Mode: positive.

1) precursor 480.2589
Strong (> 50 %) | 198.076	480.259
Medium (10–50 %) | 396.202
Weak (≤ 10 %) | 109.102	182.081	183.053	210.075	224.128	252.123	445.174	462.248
Tentative formulas, best first: C25H38NO8+ 0.81. Assuming C25H38NO8+: fragment formulas: 462.248 C25H36NO7+, 396.202 C20H30NO7+, 252.123 C13H18NO4+, 224.128 C12H18NO3+, 198.076 C9H12NO4+, 182.081 C9H12NO3+, 109.102 C8H13+. Eluted at 254 s.

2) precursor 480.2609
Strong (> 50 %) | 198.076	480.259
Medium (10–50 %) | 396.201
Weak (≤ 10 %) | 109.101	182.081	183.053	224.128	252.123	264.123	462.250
Ion formula probably C26H34N5O4+. This scan alone may not settle the call. Confidence 0.79. Eluted at 256 s.
Fragment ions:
- 480.259 C26H34N5O4+ (precursor)
- 462.250 C26H32N5O3+ (H2O lost)
- 396.201 C21H26N5O3+ (C5H8O lost)
- 224.128 C12H18NO3+
- 198.076 C9H12NO4+
- 182.081 C9H12NO3+
- 109.101 C8H13+

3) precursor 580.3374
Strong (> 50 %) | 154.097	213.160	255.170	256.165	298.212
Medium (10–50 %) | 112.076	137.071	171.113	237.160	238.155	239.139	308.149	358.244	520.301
Low-mass fragments fit 154.097 C7H12N3O+. Eluted at 258 s.

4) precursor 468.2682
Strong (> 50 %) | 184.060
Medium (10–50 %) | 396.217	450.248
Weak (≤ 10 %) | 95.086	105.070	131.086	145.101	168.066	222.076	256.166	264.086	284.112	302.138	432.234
Low-mass fragments fit 145.101 C11H13+, 131.086 C10H11+, 105.070 C8H9+, 95.086 C7H11+. Eluted at 260 s.

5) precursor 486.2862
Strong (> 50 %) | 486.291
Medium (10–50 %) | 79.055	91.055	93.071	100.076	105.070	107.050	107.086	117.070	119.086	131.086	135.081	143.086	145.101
Tentative formulas, best first: C28H40NO6+ 0.72; C21H45NO9P+ 0.20. Assuming C28H40NO6+: fragments: 145.101 C11H13+, 143.086 C11H11+, 135.081 C9H11O+, 131.086 C10H11+, 119.086 C9H11+, 117.070 C9H9+, 107.086 C8H11+, 107.050 C7H7O+, 105.070 C8H9+, 100.076 C5H10NO+, 93.071 C7H9+, 91.055 C7H7+, 79.055 C6H7+. Eluted at 260 s.

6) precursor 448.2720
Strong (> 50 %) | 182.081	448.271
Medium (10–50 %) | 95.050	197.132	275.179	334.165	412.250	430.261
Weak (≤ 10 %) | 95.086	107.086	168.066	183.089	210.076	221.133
Ion C25H38NO6+, likely [M+H]+ of C25H37NO6; structure open. Confidence 0.83. Eluted at 261 s.
Fragment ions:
- 448.271 C25H38NO6+ (precursor)
- 430.261 C25H36NO5+ (H2O lost)
- 412.250 C25H34NO4+ (2 H2O lost)
- 334.165 C18H24NO5+ (C7H14O lost)
- 221.133 C17H17+
- 210.076 C10H12NO4+
- 197.132 C15H17+
- 182.081 C9H12NO3+
- 168.066 C8H10NO3+
- 107.086 C8H11+
- 95.086 C7H11+
- 95.050 C6H7O+

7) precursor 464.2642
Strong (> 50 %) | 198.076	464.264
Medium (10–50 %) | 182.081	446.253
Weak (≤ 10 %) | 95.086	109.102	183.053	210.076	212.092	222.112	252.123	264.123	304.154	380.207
Ion formula probably C25H38NO7+. Confidence 0.87. Eluted at 261 s.
Fragment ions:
- 464.264 C25H38NO7+ (precursor)
- 446.253 C25H36NO6+ (H2O lost)
- 380.207 C20H30NO6+ (C5H8O lost)
- 304.154 C17H22NO4+ (C8H16O3 lost)
- 264.123 C14H18NO4+
- 252.123 C13H18NO4+
- 222.112 C12H16NO3+
- 212.092 C10H14NO4+
- 210.076 C10H12NO4+
- 198.076 C9H12NO4+
- 182.081 C9H12NO3+
- 109.102 C8H13+
- 95.086 C7H11+

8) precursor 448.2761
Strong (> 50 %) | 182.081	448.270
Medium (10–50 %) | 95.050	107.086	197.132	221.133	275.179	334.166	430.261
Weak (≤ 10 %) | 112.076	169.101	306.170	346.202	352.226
Low-mass fragments fit 169.101 C13H13+, 107.086 C8H11+, 95.050 C6H7O+. Eluted at 263 s.

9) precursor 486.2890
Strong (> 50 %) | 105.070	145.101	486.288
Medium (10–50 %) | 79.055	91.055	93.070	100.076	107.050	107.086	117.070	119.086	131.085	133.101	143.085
Ion C28H40NO6+, likely [M+H]+ of C28H39NO6; structure open. Confidence 0.80. Eluted at 263 s.
Fragment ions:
- 486.288 C28H40NO6+ (precursor)
- 145.101 C11H13+
- 143.085 C11H11+
- 133.101 C10H13+
- 131.085 C10H11+
- 119.086 C9H11+
- 117.070 C9H9+
- 107.086 C8H11+
- 107.050 C7H7O+
- 105.070 C8H9+
- 100.076 C5H10NO+
- 93.070 C7H9+
- 91.055 C7H7+
- 79.055 C6H7+

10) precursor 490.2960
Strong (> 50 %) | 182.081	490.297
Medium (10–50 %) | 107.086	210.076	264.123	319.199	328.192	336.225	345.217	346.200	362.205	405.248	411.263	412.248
Tentative formulas, best first: C23H44N3O6S+ 0.23. Neutral losses: C6H6 to 412.248. Low-mass fragments fit 107.086 C8H11+. Eluted at 263 s.

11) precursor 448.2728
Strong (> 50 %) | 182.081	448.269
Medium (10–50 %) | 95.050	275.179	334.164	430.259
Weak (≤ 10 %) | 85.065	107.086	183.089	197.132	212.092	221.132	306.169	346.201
Ion formula probably C25H38NO6+. This scan alone may not settle the call. Confidence 0.83. Eluted at 264 s.
Fragment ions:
- 448.269 C25H38NO6+ (precursor)
- 430.259 C25H36NO5+ (H2O lost)
- 346.201 C20H28NO4+ (C5H10O2 lost)
- 334.164 C18H24NO5+ (C7H14O lost)
- 306.169 C17H24NO4+ (C8H14O2 lost)
- 221.132 C17H17+
- 212.092 C10H14NO4+
- 197.132 C15H17+
- 182.081 C9H12NO3+
- 107.086 C8H11+
- 95.050 C6H7O+
- 85.065 C5H9O+

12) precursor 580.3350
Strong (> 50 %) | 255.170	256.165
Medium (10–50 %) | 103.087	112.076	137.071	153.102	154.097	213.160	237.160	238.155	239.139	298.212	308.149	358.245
Low-mass fragments fit 154.097 C7H12N3O+, 103.087 C4H11N2O+. Eluted at 264 s.

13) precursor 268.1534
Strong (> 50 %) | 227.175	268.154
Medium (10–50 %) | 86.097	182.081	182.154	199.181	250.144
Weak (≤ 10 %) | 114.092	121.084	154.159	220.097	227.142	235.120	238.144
Neutral losses: H2O to 250.144, C3H2O3 to 182.154. Low-mass fragments fit 154.159 C10H20N+, 86.097 C5H12N+. Eluted at 265 s.

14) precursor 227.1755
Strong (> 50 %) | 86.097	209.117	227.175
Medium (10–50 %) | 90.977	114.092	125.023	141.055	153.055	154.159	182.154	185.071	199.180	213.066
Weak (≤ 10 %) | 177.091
Ion C12H23N2O2+, likely [M+H]+ of C12H22N2O2; structure open. Much of the strong signal is not assigned to this ion. Eluted at 265 s.

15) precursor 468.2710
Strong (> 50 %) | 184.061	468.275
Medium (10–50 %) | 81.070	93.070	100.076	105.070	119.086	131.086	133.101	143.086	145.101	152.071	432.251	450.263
Tentative formulas, best first: C21H43NO8P+ 0.53; C23H38N3O7+ 0.43. If right, neutral C21H42NO8P, [M+H]+. Assuming C21H43NO8P+: assigned ions: 450.263 C21H41NO7P+, 432.251 C21H39NO6P+, 184.061 C8H10NO4+, 152.071 C8H10NO2+, 145.101 C11H13+, 143.086 C11H11+, 133.101 C10H13+, 131.086 C10H11+, 119.086 C9H11+, 105.070 C8H9+, 100.076 C5H10NO+, 93.070 C7H9+, 81.070 C6H9+. Neutral losses: H2O to 450.263, 2 H2O to 432.251. Eluted at 266 s.

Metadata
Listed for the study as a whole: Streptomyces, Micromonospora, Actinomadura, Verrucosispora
Instrument: Q Exactive
Run details: medium: medium A1; material: bacterial culture crude extract; strain: PTE-034; time: 7 days; method: Q Exactive, C18, positive mode; extract: ethyl acetate
Title: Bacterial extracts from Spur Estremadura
